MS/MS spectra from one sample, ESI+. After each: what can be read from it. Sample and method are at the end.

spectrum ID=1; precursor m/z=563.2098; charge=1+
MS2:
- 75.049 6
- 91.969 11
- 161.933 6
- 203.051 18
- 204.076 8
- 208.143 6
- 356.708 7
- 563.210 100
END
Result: Ion formula probably C26H36NaO12+. A better scan would help confirm this. Observed at 79 s.

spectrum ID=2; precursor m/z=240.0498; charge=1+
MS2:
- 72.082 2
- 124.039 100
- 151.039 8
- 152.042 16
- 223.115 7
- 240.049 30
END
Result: Low-mass fragments fit 124.039 C6H6NO2+. Formula candidates: C10H10NO6+ (61% of fragment height). Observed at 32 s.

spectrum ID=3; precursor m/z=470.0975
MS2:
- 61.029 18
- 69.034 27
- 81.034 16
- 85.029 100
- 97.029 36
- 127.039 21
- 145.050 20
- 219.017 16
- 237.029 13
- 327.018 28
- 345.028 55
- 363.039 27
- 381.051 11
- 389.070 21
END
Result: Low-mass fragments fit 145.050 C6H9O4+, 127.039 C6H7O3+, 97.029 C5H5O2+, 85.029 C4H5O2+, 69.034 C4H5O+. Observed at 66 s.

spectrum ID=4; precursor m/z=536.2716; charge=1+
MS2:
- 73.029 22 "C3H5O2+"
- 85.029 21 "C4H5O2+"
- 97.029 15 "C5H5O2+"
- 109.102 29 "C8H13+"
- 110.105 12
- 119.086 14 "C9H11+"
- 123.081 100 "C8H11O+"
- 135.117 24 "C10H15+"
- 136.120 17
- 193.159 12 "C13H21O+"
- 194.163 14
- 211.169 35 "C13H23O2+"
- 212.173 33
- 225.149 37 "C13H21O3+"
END
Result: Ion C24H42NO12+, likely [M+NH4]+ of C24H38O12; structure open. Observed at 92 s.

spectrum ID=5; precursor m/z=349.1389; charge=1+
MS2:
- 85.029 25 "C4H5O2+"
- 130.065 46 "C9H8N+"
- 144.080 61 "C10H10N+"
- 146.060 95 "C9H8NO+"
- 156.081 70 "C11H10N+ (loss of C6H11NO6)"
- 168.081 22 "C12H10N+ (loss of C5H11NO6)"
- 170.060 27 "C11H8NO+ (loss of C6H13NO5)"
- 188.070 79 "C11H10NO2+ (loss of C6H11NO4)"
- 229.096 84
- 258.111 24 "C12H18O6+•"
- 276.122 26
- 331.127 29
- 332.112 54
- 349.139 100 "C17H21N2O6+ precursor"
END
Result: Ion C17H21N2O6+, likely [M+H]+ of C17H20N2O6; structure open. Observed at 42 s.

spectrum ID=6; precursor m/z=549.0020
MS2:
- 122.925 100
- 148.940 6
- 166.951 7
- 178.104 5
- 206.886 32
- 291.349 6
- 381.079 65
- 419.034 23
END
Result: Reads as inorganic or metal-containing ion. Observed at 15 s.

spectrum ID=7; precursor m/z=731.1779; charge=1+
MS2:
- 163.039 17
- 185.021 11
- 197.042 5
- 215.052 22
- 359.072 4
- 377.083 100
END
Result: Composition C32H36NaO18+; not identified further. Observed at 41 s.

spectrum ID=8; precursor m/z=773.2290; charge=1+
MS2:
- 69.034 5 "C4H5O+"
- 83.050 10 "C5H7O+"
- 100.049 3
- 111.044 6 "C6H7O2+"
- 121.029 61 "C7H5O2+"
- 145.028 28 "C9H5O2+"
- 177.055 100 "C10H9O3+"
- 224.984 4
- 243.102 5 "C15H15O3+"
- 271.060 10 "C15H11O5+"
- 287.091 4 "C16H15O5+"
- 289.070 16
- 323.113 29 "C16H19O7+"
- 717.061 3
END
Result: Ion formula probably C37H41O18+. Observed at 93 s.

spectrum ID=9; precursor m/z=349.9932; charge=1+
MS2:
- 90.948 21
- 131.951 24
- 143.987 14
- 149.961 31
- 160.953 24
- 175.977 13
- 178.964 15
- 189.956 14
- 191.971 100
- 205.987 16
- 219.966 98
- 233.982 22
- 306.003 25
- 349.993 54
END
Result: Reads as inorganic or metal-containing ion. Observed at 23 s.

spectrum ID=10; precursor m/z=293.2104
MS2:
- 67.055 24 "C5H7+"
- 79.055 35 "C6H7+"
- 81.070 39 "C6H9+"
- 93.070 29 "C7H9+"
- 95.049 49 "C6H7O+ (loss of C12H22O2)"
- 105.070 25 "C8H9+ (loss of C10H20O3)"
- 107.049 47 "C7H7O+ (loss of C11H22O2)"
- 107.086 60 "C8H11+ (loss of C10H18O3)"
- 119.085 20 "C9H11+ (loss of C9H18O3)"
- 133.101 21 "C10H13+ (loss of C8H16O3)"
- 149.096 45 "C10H13O+ (loss of C8H16O2)"
- 163.111 19
- 275.200 100
- 293.211 61 "C18H29O3+ precursor"
END
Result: Ion C18H29O3+, likely [M+H]+ of C18H28O3; structure open. Class: Fatty Acyls. Observed at 204 s.

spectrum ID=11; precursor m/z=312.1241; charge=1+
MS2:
- 76.981 5
- 143.171 6
- 145.029 55 "C9H5O2+ (loss of C9H13NO2)"
- 177.055 100 "C10H9O3+ (loss of C8H9NO)"
- 312.124 10 "C18H18NO4+ precursor"
END
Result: Ion formula probably C18H18NO4+. A better scan would help confirm this. Observed at 124 s.

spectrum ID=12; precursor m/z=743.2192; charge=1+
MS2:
- 69.034 7 "C4H5O+"
- 83.050 9 "C5H7O+"
- 111.044 6 "C6H7O2+"
- 119.050 5 "C8H7O+"
- 121.029 64 "C7H5O2+"
- 147.044 100 "C9H7O2+"
- 213.091 2
- 271.060 14 "C15H11O5+"
- 289.071 13 "C15H13O6+"
- 293.102 23 "C15H17O6+"
- 313.070 4
- 381.097 5 "C21H17O7+"
- 433.110 2
- 725.201 3
END
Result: Ion C36H39O17+, likely [M+H]+ of C36H38O17; structure open. Observed at 88 s.

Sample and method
Species: Solanum tuberosum
Acquired on: Orbitrap
Extract: methanol with 1% acetic acid
Material: tuber skin (periderm)
